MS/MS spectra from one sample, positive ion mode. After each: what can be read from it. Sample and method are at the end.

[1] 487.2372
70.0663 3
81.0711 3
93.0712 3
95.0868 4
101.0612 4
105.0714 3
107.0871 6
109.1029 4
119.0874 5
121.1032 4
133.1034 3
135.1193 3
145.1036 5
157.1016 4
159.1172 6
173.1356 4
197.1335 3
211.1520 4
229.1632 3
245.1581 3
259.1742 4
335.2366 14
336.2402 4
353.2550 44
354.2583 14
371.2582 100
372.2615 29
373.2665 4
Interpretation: Tentative composition C24H39O8S+. This scan alone may not settle the call. Retention time: 3.7 min.

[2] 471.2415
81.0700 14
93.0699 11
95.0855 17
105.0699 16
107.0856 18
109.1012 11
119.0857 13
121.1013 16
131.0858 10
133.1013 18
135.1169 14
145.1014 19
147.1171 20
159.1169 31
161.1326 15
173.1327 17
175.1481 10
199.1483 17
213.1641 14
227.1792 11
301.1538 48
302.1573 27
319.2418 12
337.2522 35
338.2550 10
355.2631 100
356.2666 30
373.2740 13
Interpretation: Tentative composition C24H39O7S+. Class: Steroids and steroid derivatives. Estimated probability 0.74. Retention time: 3.7 min.
Peak formulas, by exact mass: m/z 81.0700 C6H9+; m/z 93.0699 C7H9+; m/z 95.0855 C7H11+; m/z 105.0699 C8H9+; m/z 107.0856 C8H11+; m/z 109.1012 C8H13+; m/z 119.0857 C9H11+; m/z 121.1013 C9H13+; m/z 131.0858 C10H11+; m/z 133.1013 C10H13+; m/z 135.1169 C10H15+; m/z 145.1014 C11H13+; m/z 147.1171 C11H15+; m/z 159.1169 C12H15+; m/z 161.1326 C12H17+; m/z 173.1327 C13H17+; m/z 175.1481 C13H19+; m/z 199.1483 C15H19+; m/z 213.1641 C16H21+; m/z 227.1792 C17H23+; m/z 373.2740 C24H37O3+

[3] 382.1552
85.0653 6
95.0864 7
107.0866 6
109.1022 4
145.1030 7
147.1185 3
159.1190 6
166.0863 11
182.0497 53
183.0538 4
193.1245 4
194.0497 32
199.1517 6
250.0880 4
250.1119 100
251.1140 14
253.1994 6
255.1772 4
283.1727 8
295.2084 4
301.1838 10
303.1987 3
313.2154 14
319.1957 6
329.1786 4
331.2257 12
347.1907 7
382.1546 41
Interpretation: Tentatively CSc1nc(NCC=C(C)C)c2ncn(C3OC(CO)C(O)C3O)c2n1 (C16H23N5O4S, [M+H]+). Class: Purine nucleosides. Estimated probability 0.69. Retention time: 3.8 min.
Candidates for C16H23N5O4S [M+H]+, with the chance of each: 69% CSc1nc(NCC=C(C)C)c2ncn(C3OC(CO)C(O)C3O)c2n1; 31% not listed
Peak formulas, by exact mass: m/z 85.0653 C5H9O+; m/z 95.0864 C7H11+; m/z 107.0866 C8H11+; m/z 166.0863 C9H12NO2+; m/z 182.0497 C6H8N5S+; m/z 194.0497 C7H8N5S+; m/z 250.1119 C11H16N5S+; m/z 382.1546 C16H24N5O4S+ precursor

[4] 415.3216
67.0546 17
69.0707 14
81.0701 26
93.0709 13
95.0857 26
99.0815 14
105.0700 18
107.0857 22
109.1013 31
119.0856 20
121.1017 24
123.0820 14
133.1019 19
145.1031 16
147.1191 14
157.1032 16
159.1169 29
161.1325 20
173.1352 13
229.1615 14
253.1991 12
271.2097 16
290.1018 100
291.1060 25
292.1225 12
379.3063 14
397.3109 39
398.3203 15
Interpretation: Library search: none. No confident formula. Losses from the precursor: H2O to 397.3109. Low-mass fragments fit 161.1325 C12H17+, 159.1169 C12H15+, 133.1019 C10H13+, 121.1017 C9H13+, 119.0856 C9H11+, 109.1013 C8H13+, 107.0857 C8H11+, 105.0700 C8H9+, 99.0815 C6H11O+, 95.0857 C7H11+, 93.0709 C7H9+, 81.0701 C6H9+, 69.0707 C5H9+, 67.0546 C5H7+. Retention time: 3.8 min.

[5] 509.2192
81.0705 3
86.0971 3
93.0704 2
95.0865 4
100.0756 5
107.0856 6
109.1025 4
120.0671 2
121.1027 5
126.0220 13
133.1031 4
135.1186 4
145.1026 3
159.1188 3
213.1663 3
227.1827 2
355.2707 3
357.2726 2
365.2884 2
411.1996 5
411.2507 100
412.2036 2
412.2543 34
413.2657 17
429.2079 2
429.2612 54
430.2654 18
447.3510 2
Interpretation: Ion C24H38NaO8S+, likely [M+Na]+ of C24H38O8S; structure open. Class: Steroids and steroid derivatives. This scan alone may not settle the call. Estimated probability 0.84. Retention time: 3.7 min.
Peak formulas, by exact mass: m/z 107.0856 C8H11+; m/z 411.2507 C24H36NaO4+; m/z 413.2657 C24H38NaO4+; m/z 429.2612 C24H38NaO5+

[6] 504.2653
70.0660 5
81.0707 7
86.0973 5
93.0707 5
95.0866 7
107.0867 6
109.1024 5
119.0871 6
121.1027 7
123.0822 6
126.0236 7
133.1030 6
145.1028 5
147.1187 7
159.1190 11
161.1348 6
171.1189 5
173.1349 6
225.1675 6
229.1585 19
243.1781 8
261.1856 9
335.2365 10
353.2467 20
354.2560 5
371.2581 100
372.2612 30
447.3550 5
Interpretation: Composition C24H42NO8S+; not identified further. Retention time: 3.7 min.

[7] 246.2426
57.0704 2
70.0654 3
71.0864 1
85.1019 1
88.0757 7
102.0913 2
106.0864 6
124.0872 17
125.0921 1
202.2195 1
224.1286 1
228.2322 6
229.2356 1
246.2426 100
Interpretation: Composition C14H32NO2+; not identified further. Class: Fatty Acyls. Estimated probability 1.00. Retention time: 3.7 min.
Peak formulas, by exact mass: m/z 57.0704 C4H9+; m/z 71.0864 C5H11+; m/z 228.2322 C14H30NO+; m/z 246.2426 C14H32NO2+ precursor

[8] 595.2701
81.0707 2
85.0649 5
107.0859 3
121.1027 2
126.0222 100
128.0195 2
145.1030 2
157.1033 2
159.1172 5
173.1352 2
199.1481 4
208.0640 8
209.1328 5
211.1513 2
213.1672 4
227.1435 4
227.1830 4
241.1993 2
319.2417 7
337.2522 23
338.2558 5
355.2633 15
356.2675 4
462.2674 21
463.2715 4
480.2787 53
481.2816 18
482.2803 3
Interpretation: Tentative composition C26H47N2O9S2+. Another ion of the same compound would help confirm this. Estimated probability 0.90. Retention time: 3.8 min.
Peak formulas, by exact mass: m/z 85.0649 C5H9O+; m/z 126.0222 C2H8NO3S+; m/z 159.1172 C12H15+; m/z 208.0640 C7H14NO4S+; m/z 213.1672 C13H25S+; m/z 227.1830 C14H27S+; m/z 355.2633 C24H35O2+; m/z 462.2674 C22H40NO9+; m/z 480.2787 C23H46NO5S2+

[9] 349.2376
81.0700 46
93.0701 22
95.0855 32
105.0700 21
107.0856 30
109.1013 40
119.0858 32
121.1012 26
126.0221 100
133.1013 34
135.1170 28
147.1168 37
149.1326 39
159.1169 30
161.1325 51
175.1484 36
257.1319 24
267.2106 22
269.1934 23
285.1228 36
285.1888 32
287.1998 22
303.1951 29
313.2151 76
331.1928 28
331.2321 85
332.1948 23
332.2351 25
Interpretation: Ion C21H33O4+, likely [M+H]+ of C21H32O4; structure open. Estimated probability 0.72. Retention time: 3.6 min.
Candidates for C21H32O4 [M+H]+, with the chance of each: 39% Alfadolone, CC12CC(=O)C3C(CCC4CC(O)CCC43C)C1CCC2C(=O)CO; 10% CC(=O)C1(O)CCC2C3CCC4CC(O)CCC4(C)C3C(=O)CC21C; 51% not listed
Peak formulas, by exact mass: m/z 81.0700 C6H9+; m/z 93.0701 C7H9+; m/z 95.0855 C7H11+; m/z 105.0700 C8H9+; m/z 107.0856 C8H11+; m/z 109.1013 C8H13+; m/z 119.0858 C9H11+; m/z 121.1012 C9H13+; m/z 133.1013 C10H13+; m/z 135.1170 C10H15+; m/z 147.1168 C11H15+; m/z 149.1326 C11H17+; m/z 159.1169 C12H15+; m/z 161.1325 C12H17+; m/z 175.1484 C13H19+; m/z 267.2106 C20H27+; m/z 287.1998 C19H27O2+; m/z 303.1951 C19H27O3+; m/z 313.2151 C21H29O2+

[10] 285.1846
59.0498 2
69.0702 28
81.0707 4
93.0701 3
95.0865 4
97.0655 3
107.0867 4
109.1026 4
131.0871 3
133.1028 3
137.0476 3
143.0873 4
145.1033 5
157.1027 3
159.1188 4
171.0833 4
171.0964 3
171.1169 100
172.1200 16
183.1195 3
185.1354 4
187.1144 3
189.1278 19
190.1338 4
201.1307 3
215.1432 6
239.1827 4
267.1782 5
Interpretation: Composition C19H25O2+; not identified further. This scan alone may not settle the call. Estimated probability 0.92. Retention time: 3.7 min.
Peak formulas, by exact mass: m/z 69.0702 C5H9+; m/z 81.0707 C6H9+; m/z 171.1169 C13H15+; m/z 189.1278 C13H17O+; m/z 215.1432 C15H19O+

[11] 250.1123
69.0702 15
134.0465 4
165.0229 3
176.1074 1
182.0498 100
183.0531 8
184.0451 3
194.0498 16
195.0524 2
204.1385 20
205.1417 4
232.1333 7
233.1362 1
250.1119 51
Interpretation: Tentatively N-(3-methylbut-2-enyl)-2-methylsulfanyl-7H-purin-6-amine, CSc1nc(NCC=C(C)C)c2[nH]cnc2n1 (C11H15N5S, [M+H]+). Class: Imidazopyrimidines. Estimated probability 0.69. Retention time: 3.7 min.
Candidates for C11H15N5S [M+H]+, with the chance of each: 69% N-(3-methylbut-2-enyl)-2-methylsulfanyl-7H-purin-6-amine, CSc1nc(NCC=C(C)C)c2[nH]cnc2n1; 31% not listed
Peak formulas, by exact mass: m/z 69.0702 C5H9+; m/z 182.0498 C6H8N5S+; m/z 194.0498 C7H8N5S+; m/z 250.1119 C11H16N5S+ precursor

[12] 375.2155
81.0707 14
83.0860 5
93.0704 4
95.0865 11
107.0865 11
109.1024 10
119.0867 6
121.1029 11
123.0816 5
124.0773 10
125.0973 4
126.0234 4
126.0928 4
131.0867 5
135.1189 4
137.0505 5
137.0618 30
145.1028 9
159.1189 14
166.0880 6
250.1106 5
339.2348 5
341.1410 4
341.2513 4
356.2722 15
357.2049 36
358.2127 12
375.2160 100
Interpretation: Composition C20H32NaO5+; not identified further. Another ion of the same compound would help confirm this. Retention time: 3.7 min.

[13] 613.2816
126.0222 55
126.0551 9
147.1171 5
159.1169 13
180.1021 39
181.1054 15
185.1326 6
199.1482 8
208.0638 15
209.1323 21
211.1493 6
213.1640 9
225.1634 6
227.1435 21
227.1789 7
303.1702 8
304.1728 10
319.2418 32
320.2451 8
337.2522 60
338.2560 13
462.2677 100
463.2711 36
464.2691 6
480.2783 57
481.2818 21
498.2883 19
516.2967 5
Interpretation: Tentatively 3-Sulfocholyltaurine, CC(CCC(=O)NCCS(=O)(=O)O)C1CCC2C3C(O)CC4CC(OS(=O)(=O)O)CCC4(C)C3CC(O)C12C or a related isomer (C26H45NO10S2, [M+NH4]+). Class: Steroids and steroid derivatives. Estimated probability 0.52. Retention time: 3.6 min.
Candidates for C26H45NO10S2 [M+NH4]+, with the chance of each: 28% 3-Sulfocholyltaurine, CC(CCC(=O)NCCS(=O)(=O)O)C1CCC2C3C(O)CC4CC(OS(=O)(=O)O)CCC4(C)C3CC(O)C12C; 14% CC(CCC(=O)NCCS(=O)(=O)O)C1CCC2C3C(OS(=O)(=O)O)CC4CC(O)CCC4(C)C3CC(O)C12C; 3% CC(CCC(=O)NCCS(=O)(=O)O)C1CCC2C3C(O)CC4CC(O)CCC4(C)C3CC(OS(=O)(=O)O)C12C (in silico); 55% not listed
Peak formulas, by exact mass: m/z 126.0222 C2H8NO3S+; m/z 126.0551 C6H8NO2+; m/z 147.1171 C11H15+; m/z 159.1169 C12H15+; m/z 180.1021 C10H14NO2+; m/z 185.1326 C14H17+; m/z 199.1482 C15H19+; m/z 208.0638 C7H14NO4S+; m/z 211.1493 C16H19+; m/z 213.1640 C16H21+; m/z 225.1634 C17H21+; m/z 227.1435 C16H19O+; m/z 227.1789 C17H23+; m/z 303.1702 C17H23N2O3+; m/z 304.1728 C18H26NOS+; m/z 462.2677 C22H40NO9+; m/z 464.2691 C22H42NO7S+

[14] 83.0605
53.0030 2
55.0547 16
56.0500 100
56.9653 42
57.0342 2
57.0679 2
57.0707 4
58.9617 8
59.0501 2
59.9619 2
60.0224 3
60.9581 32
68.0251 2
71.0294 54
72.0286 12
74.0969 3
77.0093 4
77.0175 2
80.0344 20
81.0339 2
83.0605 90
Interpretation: Composition C4H7N2+; not identified further. This scan alone may not settle the call. Retention time: 3.6 min.

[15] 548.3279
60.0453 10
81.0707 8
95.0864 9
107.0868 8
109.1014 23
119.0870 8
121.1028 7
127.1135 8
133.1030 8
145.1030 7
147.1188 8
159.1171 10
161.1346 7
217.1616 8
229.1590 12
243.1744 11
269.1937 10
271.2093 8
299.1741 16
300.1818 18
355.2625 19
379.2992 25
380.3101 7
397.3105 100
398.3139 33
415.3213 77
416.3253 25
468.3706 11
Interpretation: Tentative composition C27H50NO8S+. Retention time: 3.8 min.

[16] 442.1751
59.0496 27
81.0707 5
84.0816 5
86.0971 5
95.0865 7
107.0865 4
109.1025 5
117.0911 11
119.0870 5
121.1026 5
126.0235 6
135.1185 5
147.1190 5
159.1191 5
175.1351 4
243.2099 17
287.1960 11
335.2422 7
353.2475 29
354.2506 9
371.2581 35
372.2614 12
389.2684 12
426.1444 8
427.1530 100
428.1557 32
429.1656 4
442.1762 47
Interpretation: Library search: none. No confident formula. Low-mass fragments fit 95.0865 C7H11+, 81.0707 C6H9+, 59.0496 C3H7O+. Retention time: 3.7 min.

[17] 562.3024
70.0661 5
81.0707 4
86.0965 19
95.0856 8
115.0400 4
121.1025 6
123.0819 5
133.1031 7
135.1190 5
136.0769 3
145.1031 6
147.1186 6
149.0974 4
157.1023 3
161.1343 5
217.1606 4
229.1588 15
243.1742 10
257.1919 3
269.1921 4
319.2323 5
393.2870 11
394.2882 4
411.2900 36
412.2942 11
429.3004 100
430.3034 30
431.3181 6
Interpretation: Ion C27H48NO9S+, likely [M+NH4]+ of C27H44O9S; structure open. Retention time: 3.8 min.

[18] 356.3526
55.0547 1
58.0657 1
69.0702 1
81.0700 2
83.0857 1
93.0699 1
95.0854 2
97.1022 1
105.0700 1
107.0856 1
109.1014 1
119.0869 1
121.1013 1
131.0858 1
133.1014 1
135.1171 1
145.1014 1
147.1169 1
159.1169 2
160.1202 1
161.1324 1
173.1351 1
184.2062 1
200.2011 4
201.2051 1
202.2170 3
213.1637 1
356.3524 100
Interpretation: Tentative composition C22H46NO2+. Estimated probability 0.71. Retention time: 3.7 min.
Peak formulas, by exact mass: m/z 55.0547 C4H7+; m/z 58.0657 C3H8N+; m/z 69.0702 C5H9+; m/z 81.0700 C6H9+; m/z 83.0857 C6H11+; m/z 93.0699 C7H9+; m/z 95.0854 C7H11+; m/z 97.1022 C7H13+; m/z 105.0700 C8H9+; m/z 107.0856 C8H11+; m/z 109.1014 C8H13+; m/z 121.1013 C9H13+; m/z 133.1014 C10H13+; m/z 135.1171 C10H15+; m/z 147.1169 C11H15+; m/z 161.1324 C12H17+; m/z 184.2062 C12H26N+; m/z 200.2011 C12H26NO+; m/z 202.2170 C12H28NO+; m/z 356.3524 C22H46NO2+ precursor

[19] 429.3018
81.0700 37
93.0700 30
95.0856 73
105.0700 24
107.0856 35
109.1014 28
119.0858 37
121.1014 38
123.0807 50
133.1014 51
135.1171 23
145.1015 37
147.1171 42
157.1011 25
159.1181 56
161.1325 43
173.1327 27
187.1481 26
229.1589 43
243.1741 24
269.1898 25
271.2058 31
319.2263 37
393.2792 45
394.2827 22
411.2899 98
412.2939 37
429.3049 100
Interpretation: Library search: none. No confident formula. Losses from the precursor: H2O to 411.2899, 2 H2O to 393.2792. Low-mass fragments fit 173.1327 C13H17+, 161.1325 C12H17+, 157.1011 C12H13+, 147.1171 C11H15+, 145.1015 C11H13+, 135.1171 C10H15+, 133.1014 C10H13+, 121.1014 C9H13+, 119.0858 C9H11+, 109.1014 C8H13+, 107.0856 C8H11+, 105.0700 C8H9+, 95.0856 C7H11+, 93.0700 C7H9+, 81.0700 C6H9+. Retention time: 3.7 min.

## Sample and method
Organism or sample type: Mus musculus
MS platform: Q-Exactive
Preparation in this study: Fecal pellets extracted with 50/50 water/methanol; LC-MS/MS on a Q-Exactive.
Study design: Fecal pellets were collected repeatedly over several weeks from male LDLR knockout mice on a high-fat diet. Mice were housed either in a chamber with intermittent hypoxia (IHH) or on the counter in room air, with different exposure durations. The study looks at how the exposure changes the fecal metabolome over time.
Run details: setting: On counter; latitude and longitude as deposited: 32.84 N, 117.26 W; time: collection 10; extract: 50/50 water/methanol; treatment: room air control; dose: 8 weeks; cage: 3; material: feces; medium: high-fat diet; genotype: LDLR knockout
Title: Mouse Fecal Metabolites
MassIVE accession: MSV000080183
